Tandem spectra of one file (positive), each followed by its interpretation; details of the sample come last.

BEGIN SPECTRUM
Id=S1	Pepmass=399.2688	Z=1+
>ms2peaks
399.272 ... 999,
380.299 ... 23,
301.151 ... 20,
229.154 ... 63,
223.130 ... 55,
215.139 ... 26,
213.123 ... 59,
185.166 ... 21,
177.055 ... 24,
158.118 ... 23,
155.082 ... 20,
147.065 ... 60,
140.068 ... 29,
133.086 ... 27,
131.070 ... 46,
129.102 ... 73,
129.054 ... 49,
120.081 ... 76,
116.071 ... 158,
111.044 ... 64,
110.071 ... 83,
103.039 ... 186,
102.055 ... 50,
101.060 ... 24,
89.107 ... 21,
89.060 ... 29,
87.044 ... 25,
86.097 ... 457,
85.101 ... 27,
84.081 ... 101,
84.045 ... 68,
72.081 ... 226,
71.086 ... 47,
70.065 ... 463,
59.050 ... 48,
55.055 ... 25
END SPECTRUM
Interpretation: Small ions: 158.118 C8H16NO2+, 120.081 C8H10N+, 116.071 C5H10NO2+, 103.039 C4H7O3+, 102.055 C4H8NO2+, 89.060 C4H9O2+, 87.044 C4H7O2+, 86.097 C5H12N+, 85.101 C6H13+, 84.081 C5H10N+, 84.045 C4H6NO+, 72.081 C4H10N+, 71.086 C5H11+, 70.065 C4H8N+, 59.050 C3H7O+, 55.055 C4H7+. Elutes at 2.4 min.

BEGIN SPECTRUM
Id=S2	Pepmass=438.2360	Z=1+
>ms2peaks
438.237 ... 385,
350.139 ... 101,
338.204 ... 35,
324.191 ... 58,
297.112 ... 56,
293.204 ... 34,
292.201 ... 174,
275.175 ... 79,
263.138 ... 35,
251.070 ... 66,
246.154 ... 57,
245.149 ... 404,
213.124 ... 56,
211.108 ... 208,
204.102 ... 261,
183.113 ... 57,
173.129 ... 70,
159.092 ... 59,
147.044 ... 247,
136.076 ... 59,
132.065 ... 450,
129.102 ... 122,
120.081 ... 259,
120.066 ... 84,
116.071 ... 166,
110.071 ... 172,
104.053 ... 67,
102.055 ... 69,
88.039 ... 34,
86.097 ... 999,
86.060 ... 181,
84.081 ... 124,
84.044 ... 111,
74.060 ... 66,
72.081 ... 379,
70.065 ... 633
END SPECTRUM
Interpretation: C25H32N3O4+; most likely C25H31N3O4 as [M+H]+. No structure assigned. This scan alone may not settle the call. Estimated probability 0.77. Elutes at 2.4 min.
Peaks: 438.237 = C25H32N3O4+ precursor; 350.139 = C21H20NO4+; 324.191 = C16H26N3O4+; 297.112 = C18H17O4+; 292.201 = C16H26N3O2+; 275.175 = C16H23N2O2+; 251.070 = C16H11O3+; 245.149 = C11H21N2O4+; 213.124 = C10H17N2O3+; 211.108 = C10H15N2O3+; 204.102 = C12H14NO2+; 183.113 = C9H15N2O2+; 173.129 = C8H17N2O2+; 159.092 = C10H11N2+; 147.044 = C9H7O2+; 136.076 = C8H10NO+; 132.065 = C5H10NO3+; 129.102 = C6H13N2O+; 120.081 = C8H10N+; 120.066 = C4H10NO3+; 116.071 = C5H10NO2+; 110.071 = C5H8N3+; 102.055 = C4H8NO2+; 86.097 = C5H12N+; 86.060 = C4H8NO+; 84.081 = C5H10N+; 84.044 = C4H6NO+; 74.060 = C3H8NO+; 72.081 = C4H10N+; 70.065 = C4H8N+
Structure candidates for C25H31N3O4 [M+H]+, most likely first: Dicoumaroyl Spermidine, O=C(C=Cc1ccc(O)cc1)NCCCCNCCCNC(=O)C=Cc1ccc(O)cc1: 21%; O=C1CC(c2ccc(O)cc2)NCCCN(C(=O)C=Cc2ccc(O)cc2)CCCCN1: 15%; not listed: 64%

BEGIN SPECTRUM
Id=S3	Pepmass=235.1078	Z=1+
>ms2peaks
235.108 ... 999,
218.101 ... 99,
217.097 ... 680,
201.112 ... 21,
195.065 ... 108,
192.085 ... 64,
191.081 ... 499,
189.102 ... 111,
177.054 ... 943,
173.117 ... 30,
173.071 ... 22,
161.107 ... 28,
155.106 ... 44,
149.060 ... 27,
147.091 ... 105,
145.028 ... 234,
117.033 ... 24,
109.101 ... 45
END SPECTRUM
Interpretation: Tentatively 4-(2-hydroxyethyl)-6,7-dimethyl-1H-quinoxaline-2,3-dione, Cc1cc2[nH]c(=O)c(=O)n(CCO)c2cc1C (C12H14N2O3, [M+H]+). Estimated probability 0.60. Elutes at 2.4 min.
Peaks: 235.108 = C12H15N2O3+ precursor; 217.097 = C12H13N2O2+; 191.081 = C10H11N2O2+; 189.102 = C11H13N2O+; 177.054 = C10H9O3+; 147.091 = C9H11N2+; 145.028 = C9H5O2+; 109.101 = C8H13+
Structure candidates for C12H14N2O3 [M+H]+, most likely first: 4-(2-hydroxyethyl)-6,7-dimethyl-1H-quinoxaline-2,3-dione, Cc1cc2[nH]c(=O)c(=O)n(CCO)c2cc1C: 60%; 6-methyl-4-morpholin-4-yl-1H-furo[3,4-c]pyridin-3-one, Cc1cc2c(c(N3CCOCC3)n1)C(=O)OC2: 6%; not listed: 34%

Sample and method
Organism or sample type: Mus musculus
Acquired on: Q Exactive
Material: feces
Method: C18 UHPLC, Q Exactive, positive mode
Strain: C57BL/6N
Dataset: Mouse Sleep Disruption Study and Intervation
Tags: Sleep Disruption
MassIVE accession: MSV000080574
